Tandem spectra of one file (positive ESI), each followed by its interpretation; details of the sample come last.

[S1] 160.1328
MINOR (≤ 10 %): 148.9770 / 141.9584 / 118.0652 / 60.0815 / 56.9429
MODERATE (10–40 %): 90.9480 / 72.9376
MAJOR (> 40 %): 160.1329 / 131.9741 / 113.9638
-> Tentative composition C8H18NO2+. Much of the strong signal is not assigned to this ion. tR 153 s.

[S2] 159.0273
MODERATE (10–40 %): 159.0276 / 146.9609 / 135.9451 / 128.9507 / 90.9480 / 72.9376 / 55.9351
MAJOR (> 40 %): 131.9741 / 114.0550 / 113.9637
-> Reads as inorganic or metal-containing ion. tR 160 s.

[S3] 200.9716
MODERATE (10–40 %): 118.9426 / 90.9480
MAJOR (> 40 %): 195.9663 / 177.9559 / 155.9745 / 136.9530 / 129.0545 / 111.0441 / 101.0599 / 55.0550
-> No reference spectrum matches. Formula: undetermined. tR 157 s.

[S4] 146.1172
MINOR (≤ 10 %): 101.0600 [C5H9O2+ (C2H7N lost)] / 84.0811 [C5H10N+ (C2H6O2 lost)]
MODERATE (10–40 %): 128.0706 / 128.0192 / 100.0476 / 86.0604 [C4H8NO+ (C3H8O lost)] / 72.0813 [C4H10N+ (C3H6O2 lost)]
MAJOR (> 40 %): 146.1173 [precursor] / 118.0652 / 100.1123 [C6H14N+ (CH2O2 lost)]
-> Tentative composition C7H16NO2+. This spectrum alone may not be enough to confirm it. tR 160 s.

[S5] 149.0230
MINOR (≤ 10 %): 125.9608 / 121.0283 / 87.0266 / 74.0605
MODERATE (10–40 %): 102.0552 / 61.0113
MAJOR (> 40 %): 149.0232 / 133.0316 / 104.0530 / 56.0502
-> Tentative composition C8H5O3+. Much of the strong signal is not assigned to this ion. tR 159 s.

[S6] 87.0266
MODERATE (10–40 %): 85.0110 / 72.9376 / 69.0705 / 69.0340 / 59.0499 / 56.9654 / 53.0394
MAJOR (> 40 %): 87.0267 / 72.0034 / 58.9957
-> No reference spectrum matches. Formula: undetermined. Losses from the precursor: C2H4 to 58.9957, H2S to 53.0394. tR 153 s.

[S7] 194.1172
MINOR (≤ 10 %): 177.0540 / 170.9727 / 163.0383 / 153.0402 / 148.0778 / 141.9701 / 89.0600
MODERATE (10–40 %): 135.0439 [C8H7O2+ (C3H9N lost)] / 58.0658 [C3H8N+ (C8H8O2 lost)]
MAJOR (> 40 %): 194.1172 [precursor]
-> Tentative composition C11H16NO2+. This spectrum alone may not be enough to confirm it. tR 151 s.
Chance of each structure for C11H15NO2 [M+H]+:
- Butyl 4-aminobenzoate, CCCCOC(=O)c1ccc(N)cc1 (0.14)
- pentyl pyridine-4-carboxylate, CCCCCOC(=O)c1ccncc1 (0.03)
- other (0.83)

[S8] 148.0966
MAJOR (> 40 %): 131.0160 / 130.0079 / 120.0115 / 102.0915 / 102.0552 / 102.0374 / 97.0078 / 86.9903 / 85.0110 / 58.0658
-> Tentative composition C6H14NO3+. This spectrum alone may not be enough to confirm it. tR 152 s.

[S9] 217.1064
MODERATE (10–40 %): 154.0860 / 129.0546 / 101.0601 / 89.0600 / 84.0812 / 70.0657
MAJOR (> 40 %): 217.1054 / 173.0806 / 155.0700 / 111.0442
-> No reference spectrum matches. Formula: undetermined. Small ions: 173.0806 C8H13O4+, 155.0700 C8H11O3+, 154.0860 C8H12NO2+, 129.0546 C6H9O3+, 111.0442 C6H7O2+, 101.0601 C5H9O2+, 89.0600 C4H9O2+, 84.0812 C5H10N+. Possible markers: 89.0600 (polyethylene glycol unit). tR 153 s.

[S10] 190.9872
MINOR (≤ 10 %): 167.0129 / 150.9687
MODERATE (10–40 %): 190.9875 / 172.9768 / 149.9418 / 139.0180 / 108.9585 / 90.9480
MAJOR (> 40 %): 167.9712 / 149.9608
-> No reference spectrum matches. Formula: undetermined. Losses from the precursor: H2O to 172.9768. tR 158 s.

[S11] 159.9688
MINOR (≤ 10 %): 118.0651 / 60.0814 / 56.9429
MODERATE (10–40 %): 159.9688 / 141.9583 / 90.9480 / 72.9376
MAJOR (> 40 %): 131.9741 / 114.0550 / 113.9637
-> Reads as inorganic or metal-containing ion. tR 159 s.

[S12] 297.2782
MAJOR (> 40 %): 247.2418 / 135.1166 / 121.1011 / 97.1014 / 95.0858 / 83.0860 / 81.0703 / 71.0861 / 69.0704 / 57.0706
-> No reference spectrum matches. Formula: undetermined. Small ions: 97.1014 C7H13+, 95.0858 C7H11+, 83.0860 C6H11+, 81.0703 C6H9+. tR 155 s.

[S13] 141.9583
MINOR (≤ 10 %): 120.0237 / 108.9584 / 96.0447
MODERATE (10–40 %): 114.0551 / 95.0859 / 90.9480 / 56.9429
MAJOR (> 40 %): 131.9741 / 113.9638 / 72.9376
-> Reads as inorganic or metal-containing ion. tR 157 s.

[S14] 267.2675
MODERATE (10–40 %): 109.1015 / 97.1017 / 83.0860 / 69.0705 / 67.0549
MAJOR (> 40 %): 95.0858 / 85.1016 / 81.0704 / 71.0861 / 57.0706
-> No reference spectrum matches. Formula: undetermined. Small ions: 109.1015 C8H13+, 95.0858 C7H11+, 85.1016 C6H13+, 83.0860 C6H11+. tR 157 s.

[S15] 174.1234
MINOR (≤ 10 %): 151.9374 / 146.0600 / 128.1068 / 87.0444 [C4H7O2+ (C3H9N3 lost)] / 86.0606 [C4H8NO+ (C3H8N2O lost)]
MODERATE (10–40 %): 156.0652 / 128.0706 [C6H10NO2+ (CH6N2 lost)] / 114.0552 [C5H8NO2+ (C2H8N2 lost)] / 84.0448 [C4H6NO+ (C3H10N2O lost)]
MAJOR (> 40 %): 174.1238 [precursor]
-> Tentative composition C7H16N3O2+. This spectrum alone may not be enough to confirm it. tR 154 s.
Chance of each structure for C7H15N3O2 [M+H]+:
- CN=C(NC)NCCCC(=O)O (in silico) (0.16)
- other (0.84)

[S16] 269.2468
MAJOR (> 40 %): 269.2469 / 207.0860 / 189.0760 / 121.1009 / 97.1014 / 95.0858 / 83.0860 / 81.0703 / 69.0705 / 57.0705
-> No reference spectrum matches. Formula: undetermined. Small ions: 97.1014 C7H13+, 95.0858 C7H11+, 81.0703 C6H9+. tR 156 s.

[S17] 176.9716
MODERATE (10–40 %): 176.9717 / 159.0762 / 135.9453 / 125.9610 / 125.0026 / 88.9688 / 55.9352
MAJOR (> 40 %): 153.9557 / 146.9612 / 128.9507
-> Reads as inorganic or metal-containing ion. tR 154 s.

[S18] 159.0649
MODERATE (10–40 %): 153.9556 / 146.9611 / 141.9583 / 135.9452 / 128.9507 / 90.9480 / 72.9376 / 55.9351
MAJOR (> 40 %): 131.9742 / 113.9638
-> Composition C7H11O4+; not identified further. Possibly formed in the source. Much of the strong signal is not assigned to this ion. tR 155 s.

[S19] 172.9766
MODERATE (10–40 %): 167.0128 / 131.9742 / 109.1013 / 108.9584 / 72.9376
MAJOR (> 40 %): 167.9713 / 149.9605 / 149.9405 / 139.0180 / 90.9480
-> Reads as inorganic or metal-containing ion. tR 157 s.

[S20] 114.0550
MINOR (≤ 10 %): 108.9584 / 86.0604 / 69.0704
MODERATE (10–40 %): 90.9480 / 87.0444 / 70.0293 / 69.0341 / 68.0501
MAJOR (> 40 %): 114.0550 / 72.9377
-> Ion C5H8NO2+, likely [M+H]+ of C5H7NO2; structure open. tR 152 s.

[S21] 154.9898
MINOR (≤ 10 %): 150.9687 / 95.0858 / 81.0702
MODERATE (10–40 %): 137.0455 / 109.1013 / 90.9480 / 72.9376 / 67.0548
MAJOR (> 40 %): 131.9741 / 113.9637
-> Reads as inorganic or metal-containing ion. tR 160 s.

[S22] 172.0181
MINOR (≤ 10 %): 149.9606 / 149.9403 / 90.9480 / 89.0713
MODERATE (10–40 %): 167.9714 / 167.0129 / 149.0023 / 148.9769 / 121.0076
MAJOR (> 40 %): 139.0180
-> Probably not a sample metabolite as such: calcium adduct ion, CaC7H6N3+. tR 158 s.

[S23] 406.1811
MINOR (≤ 10 %): 168.0650 [C8H10NO3+] / 138.0544 [C7H8NO2+]
MODERATE (10–40 %): 204.0867 [C8H14NO5+] / 186.0755 [C8H12NO4+] / 144.0650 [C6H10NO3+] / 116.0708 [C5H10NO2+]
MAJOR (> 40 %): 274.1030 [C10H16N3O6+ (C6H12O3 lost)] / 203.1023 [C8H15N2O4+] / 126.0549 [C6H8NO2+] / 112.0507 [C4H6N3O+]
-> Tentative composition C16H28N3O9+. tR 156 s.

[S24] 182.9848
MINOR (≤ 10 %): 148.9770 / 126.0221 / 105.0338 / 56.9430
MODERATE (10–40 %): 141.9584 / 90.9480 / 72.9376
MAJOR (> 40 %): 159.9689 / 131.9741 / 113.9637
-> Reads as inorganic or metal-containing ion. tR 157 s.

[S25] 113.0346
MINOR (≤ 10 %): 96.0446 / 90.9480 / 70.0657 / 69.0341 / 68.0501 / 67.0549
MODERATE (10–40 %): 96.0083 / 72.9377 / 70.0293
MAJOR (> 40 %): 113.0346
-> Ion C4H5N2O2+, likely [M+H]+ of C4H4N2O2; structure open. tR 153 s.

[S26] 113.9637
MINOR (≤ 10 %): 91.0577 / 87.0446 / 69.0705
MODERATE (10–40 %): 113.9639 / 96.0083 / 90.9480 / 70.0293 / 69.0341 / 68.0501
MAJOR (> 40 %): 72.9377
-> Probably not a sample metabolite as such: iron adduct ion, FeC2H4NO+. tR 157 s.

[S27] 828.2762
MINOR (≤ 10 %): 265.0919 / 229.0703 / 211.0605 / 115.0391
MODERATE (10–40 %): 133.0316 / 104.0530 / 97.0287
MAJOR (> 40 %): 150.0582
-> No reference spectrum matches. Formula: undetermined. Small ions: 115.0391 C5H7O3+, 97.0287 C5H5O2+. tR 154 s.

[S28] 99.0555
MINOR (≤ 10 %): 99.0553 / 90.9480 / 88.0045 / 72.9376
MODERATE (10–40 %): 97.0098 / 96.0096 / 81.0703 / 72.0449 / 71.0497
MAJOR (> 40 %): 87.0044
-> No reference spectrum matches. Formula: undetermined. Losses from the precursor: HCN to 72.0449. tR 152 s.

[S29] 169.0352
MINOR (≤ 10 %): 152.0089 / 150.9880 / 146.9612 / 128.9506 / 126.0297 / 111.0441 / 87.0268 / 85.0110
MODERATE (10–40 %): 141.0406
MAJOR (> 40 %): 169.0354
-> Tentatively Uric acid, O=c1[nH]c(=O)c2[nH]c(O)nc2[nH]1 (C5H4N4O3, [M+H]+). tR 151 s.

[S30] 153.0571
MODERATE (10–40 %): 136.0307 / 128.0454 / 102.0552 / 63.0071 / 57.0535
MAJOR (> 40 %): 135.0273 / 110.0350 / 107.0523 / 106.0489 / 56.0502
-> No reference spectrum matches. Formula: undetermined. Losses from the precursor: NH3 to 136.0307. tR 154 s.

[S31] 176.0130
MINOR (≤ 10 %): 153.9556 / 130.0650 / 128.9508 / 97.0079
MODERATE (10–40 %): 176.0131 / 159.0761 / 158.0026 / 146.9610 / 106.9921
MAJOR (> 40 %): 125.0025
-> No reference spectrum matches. Formula: undetermined. Losses from the precursor: H2O to 158.0026. tR 157 s.

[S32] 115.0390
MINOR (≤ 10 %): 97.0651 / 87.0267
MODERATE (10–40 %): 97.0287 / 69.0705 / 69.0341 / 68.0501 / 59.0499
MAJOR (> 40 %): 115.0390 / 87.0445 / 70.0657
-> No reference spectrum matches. Formula: undetermined. Losses from the precursor: H2O to 97.0287, CO to 87.0445, CH2O2 to 69.0341. Small ions: 97.0287 C5H5O2+, 87.0445 C4H7O2+. tR 153 s.

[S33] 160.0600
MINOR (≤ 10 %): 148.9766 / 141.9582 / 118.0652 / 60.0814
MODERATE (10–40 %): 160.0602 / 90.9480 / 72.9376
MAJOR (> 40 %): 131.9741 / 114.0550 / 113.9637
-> Composition C6H10NO4+; not identified further. tR 160 s.

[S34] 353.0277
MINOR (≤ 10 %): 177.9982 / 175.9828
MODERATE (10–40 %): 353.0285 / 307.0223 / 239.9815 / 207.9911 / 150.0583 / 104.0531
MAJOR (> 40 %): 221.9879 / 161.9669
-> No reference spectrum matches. Candidate ion formulas, none certain: C10H13N2O10S+ (90% of fragment height). The first would be C10H12N2O10S as [M+H]+. If C10H13N2O10S+: fragments: 307.0223 C9H11N2O8S+, 239.9815 C5H6NO8S+, 221.9879 C5H4NO9+, 207.9911 C5H6NO6S+, 177.9982 C4H4NO7+, 175.9828 C4H2NO7+, 161.9669 C3NO7+, 104.0531 C4H10NS+. Losses from the precursor: CH2O2 to 307.0223. tR 153 s.

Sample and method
Species: Mus musculus
Sample metadata: treatment: high-fat diet
Title: The effect of Hyperoside in High-fat Fed mus on Metabolism
